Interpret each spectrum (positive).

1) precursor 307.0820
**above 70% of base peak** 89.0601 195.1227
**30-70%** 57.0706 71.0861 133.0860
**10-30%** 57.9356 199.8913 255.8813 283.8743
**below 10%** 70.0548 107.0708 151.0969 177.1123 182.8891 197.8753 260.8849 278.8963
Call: Tentative formulas, best first: C12H19O7S+, score 0.09. Observed at 356 s.

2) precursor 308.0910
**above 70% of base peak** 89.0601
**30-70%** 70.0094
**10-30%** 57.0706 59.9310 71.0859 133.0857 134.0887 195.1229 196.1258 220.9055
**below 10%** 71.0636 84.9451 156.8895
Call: Ion formula probably C16H15NNaO4+. Another ion of the same compound would help confirm this. Observed at 356 s.

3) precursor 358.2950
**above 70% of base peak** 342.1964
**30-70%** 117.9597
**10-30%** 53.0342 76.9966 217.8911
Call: Ion formula probably C20H40NO4+. This scan alone may not settle the call. Observed at 357 s.

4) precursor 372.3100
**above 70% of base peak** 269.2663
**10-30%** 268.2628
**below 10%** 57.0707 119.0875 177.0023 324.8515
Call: Ion formula probably C21H42NO4+. This scan alone may not settle the call. Observed at 357 s.

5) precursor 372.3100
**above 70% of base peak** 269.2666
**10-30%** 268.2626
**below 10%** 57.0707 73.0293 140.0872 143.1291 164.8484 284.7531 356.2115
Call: Ion formula probably C21H42NO4+. This scan alone may not settle the call. Observed at 357 s.

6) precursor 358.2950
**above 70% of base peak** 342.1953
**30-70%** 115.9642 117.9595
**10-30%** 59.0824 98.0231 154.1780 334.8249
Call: Composition C20H40NO4+; not identified further. This scan alone may not settle the call. Observed at 358 s.

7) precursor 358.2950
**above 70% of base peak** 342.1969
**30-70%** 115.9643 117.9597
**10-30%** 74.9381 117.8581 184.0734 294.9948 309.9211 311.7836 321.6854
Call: Ion formula probably C20H40NO4+. This scan alone may not settle the call. Observed at 359 s.

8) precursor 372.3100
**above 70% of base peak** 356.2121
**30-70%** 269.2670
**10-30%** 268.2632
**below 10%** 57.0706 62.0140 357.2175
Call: Ion formula probably C21H42NO4+. This scan alone may not settle the call. Observed at 359 s.

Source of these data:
Acquired on: Q Exactive
Sample metadata: run type: blank; method: polar-C18, positive PRM, Q Exactive Plus
Data set: Massive UTEP BB Pos PRM 04192019
Repository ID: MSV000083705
